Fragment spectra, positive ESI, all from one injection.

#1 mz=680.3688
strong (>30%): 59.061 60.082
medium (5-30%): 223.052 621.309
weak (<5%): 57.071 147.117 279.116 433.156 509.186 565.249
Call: Low-mass fragments fit 60.082 C3H10N+, 59.061 C2H7N2+. No confident formula. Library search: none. The spectrum may be mixed. Retention 194 s. CE 40.

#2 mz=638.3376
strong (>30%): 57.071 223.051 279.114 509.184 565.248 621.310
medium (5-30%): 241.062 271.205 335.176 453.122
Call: Tentatively CC(C)(C)c1ccc(OP2OCC3(CO2)COP(=O)(Oc2ccc(C(C)(C)C)cc2C(C)(C)C)OC3)c(C(C)(C)C)c1 (C33H50O7P2, [M+NH4]+). Confidence 0.54. Retention 194 s. CE 40.
Assigned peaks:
57.071 C4H9+
241.062 C11H14O4P+
271.205 C19H27O+
279.114 C8H25O6P2+
335.176 C12H33O6P2+
453.122 C21H27O7P2+ (C12H27N lost)
565.248 C29H43O7P2+ (C4H11N lost)
621.310 C33H51O7P2+ (NH3 lost)
Structure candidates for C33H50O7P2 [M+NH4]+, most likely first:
54% CC(C)(C)c1ccc(OP2OCC3(CO2)COP(=O)(Oc2ccc(C(C)(C)C)cc2C(C)(C)C)OC3)c(C(C)(C)C)c1
46% none of these

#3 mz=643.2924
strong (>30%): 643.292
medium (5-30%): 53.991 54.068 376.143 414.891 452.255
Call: Best ion formula, uncertain: C33H50NaO7P2+. Another ion of the same compound would help confirm this. Retention 195 s. CE 40.

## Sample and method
Source: Mus musculus
Instrument: Thermo Q Exactive Plus Orbitrap
Genotype: Fgf21 floxed control (wild type)
Method: positive ion mode, reversed phase C18
Time: 2 weeks post-surgery
Material: heart
Treatment: transverse aortic constriction
Sample metadata: sample source: Heart
Project: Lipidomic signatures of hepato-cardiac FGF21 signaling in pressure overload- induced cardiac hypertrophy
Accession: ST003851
